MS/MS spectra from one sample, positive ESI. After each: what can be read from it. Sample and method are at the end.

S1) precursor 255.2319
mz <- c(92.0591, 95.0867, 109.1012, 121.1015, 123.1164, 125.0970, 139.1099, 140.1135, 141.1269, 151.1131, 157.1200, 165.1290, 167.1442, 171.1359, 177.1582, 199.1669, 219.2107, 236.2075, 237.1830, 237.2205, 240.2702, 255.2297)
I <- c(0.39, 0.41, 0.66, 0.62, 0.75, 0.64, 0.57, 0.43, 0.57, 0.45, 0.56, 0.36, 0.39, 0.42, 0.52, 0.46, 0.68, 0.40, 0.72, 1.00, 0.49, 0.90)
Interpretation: Composition C16H31O2+; not identified further. RT 6.0 min.

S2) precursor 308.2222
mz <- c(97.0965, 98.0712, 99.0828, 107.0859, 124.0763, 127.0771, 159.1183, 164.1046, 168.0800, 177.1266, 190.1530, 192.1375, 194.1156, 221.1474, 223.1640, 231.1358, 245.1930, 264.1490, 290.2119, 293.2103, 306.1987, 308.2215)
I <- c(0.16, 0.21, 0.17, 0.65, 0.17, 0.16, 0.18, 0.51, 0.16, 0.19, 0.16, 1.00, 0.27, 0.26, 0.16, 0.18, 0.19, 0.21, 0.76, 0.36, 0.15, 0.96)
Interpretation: Tentative composition C18H30NO3+. RT 6.0 min.

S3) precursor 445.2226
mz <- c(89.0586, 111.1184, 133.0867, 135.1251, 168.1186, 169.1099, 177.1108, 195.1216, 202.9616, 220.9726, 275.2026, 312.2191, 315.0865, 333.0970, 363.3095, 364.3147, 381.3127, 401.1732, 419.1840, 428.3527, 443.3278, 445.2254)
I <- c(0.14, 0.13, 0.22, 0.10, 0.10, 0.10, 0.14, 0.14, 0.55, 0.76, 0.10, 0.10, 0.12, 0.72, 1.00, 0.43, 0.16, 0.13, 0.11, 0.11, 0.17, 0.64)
label <- c("C4H9O2+", NA, "C6H13O3+", NA, NA, NA, "C8H17O4+", NA, "C4H4NaO6S+", "C4H6NaO7S+", "C15H31O2S+", NA, "C12H20NaO6S+", "C12H22NaO7S+", NA, NA, NA, NA, NA, NA, NA, "C20H38NaO7S+ (precursor)")
Interpretation: Composition C20H38NaO7S+; not identified further. This ion alone may not settle the call. RT 6.1 min.

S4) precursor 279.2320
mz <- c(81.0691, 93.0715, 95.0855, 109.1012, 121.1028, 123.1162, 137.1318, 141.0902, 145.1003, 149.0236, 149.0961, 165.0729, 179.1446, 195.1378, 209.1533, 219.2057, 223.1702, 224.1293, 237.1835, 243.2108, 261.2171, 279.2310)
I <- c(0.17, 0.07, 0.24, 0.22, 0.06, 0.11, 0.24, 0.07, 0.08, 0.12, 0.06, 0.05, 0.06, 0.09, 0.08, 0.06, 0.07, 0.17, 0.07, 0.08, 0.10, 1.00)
label <- c("C6H9+", NA, "C7H11+", "C8H13+", NA, "C9H15+", "C10H17+", "C8H13O2+", "C11H13+", NA, "C10H13O+", NA, NA, "C12H19O2+", "C13H21O2+", NA, "C14H23O2+", NA, "C15H25O2+", "C18H27+", NA, "C18H31O2+ (precursor)")
Interpretation: Composition C18H31O2+; not identified further. RT 6.2 min.

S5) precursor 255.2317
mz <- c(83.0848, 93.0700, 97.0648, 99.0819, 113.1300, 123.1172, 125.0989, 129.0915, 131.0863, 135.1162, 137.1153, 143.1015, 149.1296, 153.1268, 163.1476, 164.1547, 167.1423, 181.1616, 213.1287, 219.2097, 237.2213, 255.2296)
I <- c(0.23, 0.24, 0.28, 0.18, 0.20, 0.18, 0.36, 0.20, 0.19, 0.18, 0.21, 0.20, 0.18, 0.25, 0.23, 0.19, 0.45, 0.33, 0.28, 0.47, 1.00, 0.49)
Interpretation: Composition C16H31O2+; not identified further. RT 6.2 min.

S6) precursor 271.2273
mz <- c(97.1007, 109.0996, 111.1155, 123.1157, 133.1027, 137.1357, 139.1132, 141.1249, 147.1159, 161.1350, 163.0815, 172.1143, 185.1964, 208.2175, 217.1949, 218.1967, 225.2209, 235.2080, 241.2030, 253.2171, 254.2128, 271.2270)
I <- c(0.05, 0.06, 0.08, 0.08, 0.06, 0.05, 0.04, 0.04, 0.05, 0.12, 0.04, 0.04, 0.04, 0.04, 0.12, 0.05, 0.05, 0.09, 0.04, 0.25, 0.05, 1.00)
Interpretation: Tentative composition C16H31O3+. RT 6.2 min.

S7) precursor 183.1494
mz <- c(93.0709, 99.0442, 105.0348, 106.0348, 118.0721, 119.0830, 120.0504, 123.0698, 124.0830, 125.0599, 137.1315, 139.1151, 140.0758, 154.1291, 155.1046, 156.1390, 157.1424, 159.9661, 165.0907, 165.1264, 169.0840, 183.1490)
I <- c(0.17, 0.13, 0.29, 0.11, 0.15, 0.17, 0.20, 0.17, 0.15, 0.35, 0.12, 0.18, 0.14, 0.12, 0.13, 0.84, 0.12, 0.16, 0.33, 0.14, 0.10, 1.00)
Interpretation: Tentative composition C10H19N2O+. The call may need more than this one scan. RT 6.3 min.

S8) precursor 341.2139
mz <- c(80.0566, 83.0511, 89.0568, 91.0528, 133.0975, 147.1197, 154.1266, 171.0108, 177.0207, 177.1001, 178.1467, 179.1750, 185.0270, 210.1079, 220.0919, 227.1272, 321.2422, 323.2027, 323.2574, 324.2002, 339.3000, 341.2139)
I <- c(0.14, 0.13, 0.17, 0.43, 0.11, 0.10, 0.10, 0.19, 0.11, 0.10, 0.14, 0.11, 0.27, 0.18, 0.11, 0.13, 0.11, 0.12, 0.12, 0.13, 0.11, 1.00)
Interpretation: Tentative composition C19H33O3S+. RT 6.3 min.

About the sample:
Source given for the study: environmental samples
Mass spectrometer: maXis
Material: house surface swab
Setting: houses along an urbanization gradient, Amazon
Data set: Amazon urbanization - housing analysis
